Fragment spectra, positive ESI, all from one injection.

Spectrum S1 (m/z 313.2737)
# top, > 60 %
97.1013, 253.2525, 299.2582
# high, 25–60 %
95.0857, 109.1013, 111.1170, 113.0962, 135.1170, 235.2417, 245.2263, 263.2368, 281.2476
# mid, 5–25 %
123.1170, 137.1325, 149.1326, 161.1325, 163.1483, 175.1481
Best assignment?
Likely formula C19H36O3 ([M+H]+, ion C19H37O3+). Retention 24.4 min.
Peak assignments: 299.2582 C18H35O3+ (loss of CH2); 281.2476 C18H33O2+ (loss of CH4O); 263.2368 C18H31O+ (loss of CH6O2); 253.2525 C17H33O+ (loss of C2H4O2); 245.2263 C18H29+ (loss of CH8O3); 235.2417 C17H31+ (loss of C2H6O3); 163.1483 C12H19+ (loss of C7H18O3); 161.1325 C12H17+ (loss of C7H20O3); 149.1326 C11H17+ (loss of C8H20O3); 137.1325 C10H17+ (loss of C9H20O3); 135.1170 C10H15+ (loss of C9H22O3); 123.1170 C9H15+ (loss of C10H22O3); 113.0962 C7H13O+; 111.1170 C8H15+; 109.1013 C8H13+; 97.1013 C7H13+; 95.0857 C7H11+

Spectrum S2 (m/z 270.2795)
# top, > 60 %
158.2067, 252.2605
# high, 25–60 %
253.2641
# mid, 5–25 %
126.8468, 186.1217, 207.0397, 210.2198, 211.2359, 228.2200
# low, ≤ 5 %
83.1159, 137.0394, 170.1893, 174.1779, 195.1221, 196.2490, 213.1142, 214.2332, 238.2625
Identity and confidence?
Tentative composition C17H36NO+. Some main peaks are unassigned, so the spectrum may be mixed. Retention 24.8 min.

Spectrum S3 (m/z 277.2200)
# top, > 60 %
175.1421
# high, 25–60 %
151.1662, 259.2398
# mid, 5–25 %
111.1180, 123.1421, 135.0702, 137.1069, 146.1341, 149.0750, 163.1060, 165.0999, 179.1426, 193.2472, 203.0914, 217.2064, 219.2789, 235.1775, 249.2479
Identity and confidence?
Formula: undetermined. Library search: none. Retention 23.7 min.

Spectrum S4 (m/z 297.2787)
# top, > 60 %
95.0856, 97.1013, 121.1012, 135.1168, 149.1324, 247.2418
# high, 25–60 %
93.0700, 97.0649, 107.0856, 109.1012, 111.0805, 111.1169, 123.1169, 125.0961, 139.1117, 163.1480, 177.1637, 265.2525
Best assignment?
Likely formula C19H36O2 ([M+H]+, ion C19H37O2+). Likely class: Fatty Acyls. Retention 24.4 min.
Peak assignments: 265.2525 C18H33O+ (loss of CH4O); 247.2418 C18H31+ (loss of CH6O2); 163.1480 C12H19+ (loss of C7H18O2); 149.1324 C11H17+ (loss of C8H20O2); 139.1117 C9H15O+ (loss of C10H22O); 135.1168 C10H15+ (loss of C9H22O2); 125.0961 C8H13O+ (loss of C11H24O); 123.1169 C9H15+ (loss of C10H22O2); 121.1012 C9H13+ (loss of C10H24O2); 111.1169 C8H15+ (loss of C11H22O2); 111.0805 C7H11O+ (loss of C12H26O); 109.1012 C8H13+ (loss of C11H24O2); 107.0856 C8H11+ (loss of C11H26O2); 97.1013 C7H13+; 97.0649 C6H9O+; 95.0856 C7H11+; 93.0700 C7H9+

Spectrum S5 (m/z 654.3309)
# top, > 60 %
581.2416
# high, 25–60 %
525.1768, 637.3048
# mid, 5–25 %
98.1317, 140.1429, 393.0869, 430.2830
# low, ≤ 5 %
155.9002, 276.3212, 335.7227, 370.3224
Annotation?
Tentative composition C33H54NO8P2+. Retention 24.0 min.
Ranked candidates for C33H50O8P2 [M+NH4]+: CC(C)(C)c1ccc(OP2(=O)OCC3(CO2)COP(=O)(Oc2ccc(C(C)(C)C)cc2C(C)(C)C)OC3)c(C(C)(C)C)c1, p=0.33; something else, p=0.67
Peak assignments: 637.3048 C33H51O8P2+ (loss of NH3); 581.2416 C29H43O8P2+ (loss of C4H11N); 525.1768 C25H35O8P2+ (loss of C8H19N); 393.0869 C15H23O8P2+

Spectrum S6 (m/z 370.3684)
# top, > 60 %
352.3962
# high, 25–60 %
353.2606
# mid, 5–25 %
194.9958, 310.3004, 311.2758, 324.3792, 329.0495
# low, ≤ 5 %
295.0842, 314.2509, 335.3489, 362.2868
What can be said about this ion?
Tentative composition C23H48NO2+. Some main peaks are unassigned, so the spectrum may be mixed. Retention 24.9 min.

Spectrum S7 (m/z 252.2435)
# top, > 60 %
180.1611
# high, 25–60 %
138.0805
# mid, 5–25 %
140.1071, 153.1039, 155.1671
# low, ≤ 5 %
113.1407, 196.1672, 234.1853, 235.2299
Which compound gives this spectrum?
Likely formula C15H29N3 ([M+H]+, ion C15H30N3+). A better scan would help confirm this. Retention 25.0 min.

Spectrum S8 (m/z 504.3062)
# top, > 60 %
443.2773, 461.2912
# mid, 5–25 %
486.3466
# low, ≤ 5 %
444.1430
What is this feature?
Likely the lipid LPE 18:0 (C23H48NO7P, [M+Na]+). A better scan would help confirm this. Retention 25.3 min.

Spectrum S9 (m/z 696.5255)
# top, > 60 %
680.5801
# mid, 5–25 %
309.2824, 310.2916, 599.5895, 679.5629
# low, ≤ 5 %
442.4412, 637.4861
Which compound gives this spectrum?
Composition C36H74NO11+; not identified further. A better scan would help confirm this. Some main peaks are unassigned, so the spectrum may be mixed. Retention 25.6 min.

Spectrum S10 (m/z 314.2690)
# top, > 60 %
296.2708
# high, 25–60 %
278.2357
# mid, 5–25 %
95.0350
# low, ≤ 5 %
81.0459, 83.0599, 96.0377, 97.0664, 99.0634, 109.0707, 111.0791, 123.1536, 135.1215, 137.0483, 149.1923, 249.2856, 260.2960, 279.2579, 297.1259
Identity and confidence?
Tentative composition C18H36NO3+. Some main peaks are unassigned, so the spectrum may be mixed. Retention 23.6 min.

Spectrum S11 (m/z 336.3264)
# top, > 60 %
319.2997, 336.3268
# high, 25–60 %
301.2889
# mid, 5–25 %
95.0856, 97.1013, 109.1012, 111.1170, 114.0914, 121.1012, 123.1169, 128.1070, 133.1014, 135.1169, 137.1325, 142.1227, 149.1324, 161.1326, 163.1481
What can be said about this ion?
Composition C22H42NO+; not identified further. Retention 25.2 min.
Peak assignments: 336.3268 C22H42NO+ precursor; 319.2997 C22H39O+ (loss of NH3); 301.2889 C22H37+ (loss of H2O + NH3); 163.1481 C12H19+ (loss of C10H23NO); 161.1326 C12H17+ (loss of C10H25NO); 149.1324 C11H17+ (loss of C11H25NO); 142.1227 C8H16NO+ (loss of C14H26); 137.1325 C10H17+ (loss of C12H25NO); 135.1169 C10H15+; 133.1014 C10H13+; 128.1070 C7H14NO+; 123.1169 C9H15+; 121.1012 C9H13+; 114.0914 C6H12NO+; 111.1170 C8H15+; 109.1012 C8H13+; 97.1013 C7H13+; 95.0856 C7H11+

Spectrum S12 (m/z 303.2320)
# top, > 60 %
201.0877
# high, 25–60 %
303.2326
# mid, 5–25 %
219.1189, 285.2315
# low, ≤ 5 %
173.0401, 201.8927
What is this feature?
Tentative composition C20H31O2+. A better scan would help confirm this. Some main peaks are unassigned, so the spectrum may be mixed. Retention 23.5 min.

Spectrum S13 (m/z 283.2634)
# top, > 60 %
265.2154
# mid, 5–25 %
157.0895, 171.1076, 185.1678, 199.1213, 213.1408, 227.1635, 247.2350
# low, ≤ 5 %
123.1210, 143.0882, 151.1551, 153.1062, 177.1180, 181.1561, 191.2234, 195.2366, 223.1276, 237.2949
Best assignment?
Composition C18H35O2+; not identified further. A better scan would help confirm this. Some main peaks are unassigned, so the spectrum may be mixed. Retention 24.7 min.

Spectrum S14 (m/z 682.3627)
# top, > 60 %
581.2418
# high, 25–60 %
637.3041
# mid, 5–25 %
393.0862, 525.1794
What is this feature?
Mass differences fit C2H7N to 637.3041. Tentative formulas, best first: C31H56NO15+ 0.28. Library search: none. Retention 24.1 min.

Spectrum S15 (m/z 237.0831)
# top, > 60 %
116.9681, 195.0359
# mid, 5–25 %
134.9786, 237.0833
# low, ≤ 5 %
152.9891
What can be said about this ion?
Probably not a sample metabolite as such: calcium adduct ion, CaC8H21O3S+. Retention 25.0 min.

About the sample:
Organism: Homo sapiens
MS platform: LTQ Orbitrap Velos
Treatment: mock infection
Material: primary human airway epithelial cells
Method: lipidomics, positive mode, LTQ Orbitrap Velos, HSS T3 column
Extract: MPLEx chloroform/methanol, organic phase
Time: 36 h
Title: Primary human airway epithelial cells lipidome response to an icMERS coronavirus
